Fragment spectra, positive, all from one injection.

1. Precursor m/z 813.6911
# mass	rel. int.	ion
184.0716	999	C5H15NO4P+
185.0787	102
226.9467	68
250.1931	80
265.2524	47	C18H33O+
515.0568	55
580.8088	38
623.8851	51
631.6536	47	C42H83N2O+
648.6224	38
664.7173	55
668.8121	74
673.1309	44
682.4767	55
689.6263	63
693.2046	40
703.6252	47
753.6342	42
796.7000	49
797.9114	53
810.6555	70
-> Probably SM 42:2;O2, C47H93N2O6P, as [M+H]+. This scan alone may not settle the call. Observed at 4.9 min.

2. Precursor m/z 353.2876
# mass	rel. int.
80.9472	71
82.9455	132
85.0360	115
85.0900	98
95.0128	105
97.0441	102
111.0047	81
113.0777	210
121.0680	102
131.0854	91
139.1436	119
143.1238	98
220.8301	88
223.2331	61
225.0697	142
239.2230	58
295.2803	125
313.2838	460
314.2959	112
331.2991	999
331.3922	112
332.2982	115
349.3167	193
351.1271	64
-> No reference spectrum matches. No formula scored well. Low-mass fragments fit 131.0854 C10H11+, 95.0128 C5H3O2+. Observed at 5.0 min.

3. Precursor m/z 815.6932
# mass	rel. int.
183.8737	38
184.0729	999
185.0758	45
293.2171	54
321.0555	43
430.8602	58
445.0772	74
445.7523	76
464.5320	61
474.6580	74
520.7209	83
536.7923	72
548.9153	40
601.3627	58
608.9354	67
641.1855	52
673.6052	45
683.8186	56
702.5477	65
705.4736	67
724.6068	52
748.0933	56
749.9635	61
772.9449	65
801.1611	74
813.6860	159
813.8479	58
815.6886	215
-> Tentatively the lipid SM 42:2;O2 (C47H93N2O6P, [M+H]+). The selected precursor is its M+2 isotope peak. Observed at 5.0 min.

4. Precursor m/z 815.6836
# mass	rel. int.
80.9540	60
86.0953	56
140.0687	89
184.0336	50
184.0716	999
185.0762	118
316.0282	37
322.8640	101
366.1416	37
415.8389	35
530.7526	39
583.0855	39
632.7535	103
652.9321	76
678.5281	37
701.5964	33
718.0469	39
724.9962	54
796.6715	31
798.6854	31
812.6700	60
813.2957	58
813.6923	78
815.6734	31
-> Tentative composition C47H94N2O6P+. The selected precursor is its M+2 isotope peak. Observed at 5.0 min.

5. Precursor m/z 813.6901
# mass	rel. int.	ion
184.0720	999	C5H15NO4P+
185.0850	163
186.0606	52
199.0096	60	C3H8N2O6P+
320.7893	54
368.2646	51
427.7778	40
456.6881	36
477.1759	54
505.7574	43
524.0667	51
537.1564	42
545.5965	40
586.7189	65
628.8697	49
651.3885	49
656.6066	60	C40H83NO3P+
659.6218	47
660.7084	43
678.6856	38
721.5371	54
749.7142	58
772.6588	62	C45H91NO6P+ (C2H3N lost)
785.8759	63
797.7392	62
810.4966	47
810.6588	94
813.6812	261	precursor
-> C47H94N2O6P+; most likely C47H93N2O6P as [M+H]+. No structure assigned. This scan alone may not settle the call. Observed at 5.0 min.

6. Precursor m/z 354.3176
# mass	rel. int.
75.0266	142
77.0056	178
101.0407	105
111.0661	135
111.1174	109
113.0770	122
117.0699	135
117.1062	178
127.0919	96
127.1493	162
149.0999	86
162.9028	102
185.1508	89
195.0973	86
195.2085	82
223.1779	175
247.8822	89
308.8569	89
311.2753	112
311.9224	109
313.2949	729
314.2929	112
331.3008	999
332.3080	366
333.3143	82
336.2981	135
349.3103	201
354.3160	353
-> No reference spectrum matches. No formula scored well. Low-mass fragments fit 127.1493 C9H19+, 117.0699 C9H9+, 111.1174 C8H15+. Observed at 5.1 min.

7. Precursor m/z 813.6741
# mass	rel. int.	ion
166.0595	35
184.0721	999	C5H15NO4P+
185.0725	35
411.3025	33
414.8067	33
513.7016	49
560.8908	44
627.5873	31
737.5677	42
766.5207	42
794.9836	32
809.6851	41
810.6681	42
-> Probably SM 42:2;O2, C47H93N2O6P, as [M+H]+. This scan alone may not settle the call. Observed at 5.1 min.

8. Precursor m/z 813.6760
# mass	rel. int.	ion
86.0981	51
184.0714	999	C5H15NO4P+
185.0779	124
186.0708	36
386.7852	32
520.6620	30
713.6791	37
727.7444	34
732.0405	33
743.8462	30
750.5839	48
751.5724	32
810.5330	43
811.6690	57
813.6771	180	precursor
-> Probably SM 42:2;O2, C47H93N2O6P, as [M+H]+. This scan alone may not settle the call. Observed at 5.2 min.

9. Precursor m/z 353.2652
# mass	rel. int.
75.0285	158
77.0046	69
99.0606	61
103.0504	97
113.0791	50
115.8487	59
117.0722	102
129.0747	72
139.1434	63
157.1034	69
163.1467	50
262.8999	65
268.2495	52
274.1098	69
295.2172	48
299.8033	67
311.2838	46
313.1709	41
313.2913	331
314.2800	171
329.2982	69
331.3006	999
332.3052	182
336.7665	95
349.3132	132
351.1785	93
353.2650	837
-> Tentative composition C19H38NaO4+. This ion alone may not settle the call. Some main peaks are unassigned, so the spectrum may be mixed. Observed at 5.2 min.

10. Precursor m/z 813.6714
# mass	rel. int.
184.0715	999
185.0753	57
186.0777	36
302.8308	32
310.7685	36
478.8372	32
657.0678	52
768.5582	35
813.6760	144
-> Tentatively the lipid SM 42:3;O2 (C47H91N2O6P, [M+H]+). The selected precursor is its M+2 isotope peak. Observed at 5.3 min.

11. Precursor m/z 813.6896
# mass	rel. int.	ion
124.9985	55
184.0724	999	C5H15NO4P+
185.0720	107
441.8336	33
660.9123	31
809.6677	41
813.6875	122	precursor
-> Probably SM 42:2;O2, C47H93N2O6P, as [M+H]+. This scan alone may not settle the call. Observed at 5.3 min.

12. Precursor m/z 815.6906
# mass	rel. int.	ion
184.0721	999	C5H15NO4P+
185.0764	46
307.1388	31
813.6733	158
815.6868	140	precursor
-> C47H96N2O6P+; most likely C47H95N2O6P as [M+H]+. No structure assigned. This scan alone may not settle the call. Observed at 5.3 min.

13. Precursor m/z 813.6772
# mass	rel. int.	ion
184.0713	999	C5H15NO4P+
185.0741	112
698.4723	31
784.1925	31
813.6807	195	precursor
-> Tentatively the lipid SM 42:2;O2 (C47H93N2O6P, [M+H]+). Observed at 5.3 min.

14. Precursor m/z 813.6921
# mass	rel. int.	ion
184.0719	999	C5H15NO4P+
813.6948	155
-> Probably SM 42:2;O2, C47H93N2O6P, as [M+H]+. This scan alone may not settle the call. Observed at 5.4 min.

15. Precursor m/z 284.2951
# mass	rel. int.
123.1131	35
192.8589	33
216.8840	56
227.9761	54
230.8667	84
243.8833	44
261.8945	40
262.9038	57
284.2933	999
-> Tentative composition C18H38NO+. Observed at 5.5 min.

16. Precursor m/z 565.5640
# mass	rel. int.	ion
94.8603	138
206.9426	73
240.1333	65
268.2623	59	C17H34NO+
281.2948	329	C18H37N2+
282.1954	87
282.2763	473	C18H36NO+
283.2756	248	C17H35N2O+
284.8112	98
294.9457	98
299.3011	383
309.3170	279	C21H41O+
310.3095	999	C20H40NO+
327.3301	155
338.9369	84
368.7533	76
370.7370	65
385.7426	70
453.7272	76
477.8974	79
480.9902	73
504.7000	62
525.4095	93
533.1799	90
562.5992	141
563.3559	65
563.4568	101
565.5704	571	precursor
-> Tentative composition C36H73N2O2+. Observed at 5.6 min.
Structure candidates for C36H72N2O2 [M+H]+, most likely first: N-[2-(hexadecanoylamino)ethyl]octadecanamide, CCCCCCCCCCCCCCCCCC(=O)NCCNC(=O)CCCCCCCCCCCCCCC, p=38%; N-[4-(hexadecanoylamino)butyl]hexadecanamide, CCCCCCCCCCCCCCCC(=O)NCCCCNC(=O)CCCCCCCCCCCCCCC, p=5%; none of these, p=57%

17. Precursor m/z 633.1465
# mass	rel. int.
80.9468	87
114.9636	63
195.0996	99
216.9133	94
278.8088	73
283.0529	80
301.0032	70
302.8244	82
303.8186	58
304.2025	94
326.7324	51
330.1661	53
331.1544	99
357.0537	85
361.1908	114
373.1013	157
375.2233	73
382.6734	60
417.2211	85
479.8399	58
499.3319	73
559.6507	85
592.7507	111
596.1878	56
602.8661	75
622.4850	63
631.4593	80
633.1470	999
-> Tentative composition C27H30NaO16+. This scan alone may not settle the call. Observed at 5.7 min.

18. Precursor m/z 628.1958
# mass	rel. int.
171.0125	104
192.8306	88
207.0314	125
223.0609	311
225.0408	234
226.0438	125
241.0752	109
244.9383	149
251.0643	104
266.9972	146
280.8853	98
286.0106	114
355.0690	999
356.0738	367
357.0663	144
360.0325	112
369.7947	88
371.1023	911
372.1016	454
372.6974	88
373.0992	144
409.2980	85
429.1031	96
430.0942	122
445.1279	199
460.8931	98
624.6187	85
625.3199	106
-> Reads as siloxane background ion. This scan alone may not settle the call. Observed at 5.7 min.

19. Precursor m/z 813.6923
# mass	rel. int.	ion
184.0728	999	C5H15NO4P+
185.0755	134
200.9526	31
244.1276	40
381.2957	34
436.7892	31
618.9729	38
647.5613	55
809.6373	51
810.3689	34
810.6684	38
813.6813	98	precursor
-> Probably SM 42:2;O2, C47H93N2O6P, as [M+H]+. This scan alone may not settle the call. Observed at 5.8 min.

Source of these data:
Instrument: maXis
Run details: run type: blank
Title: DrugMetabolism
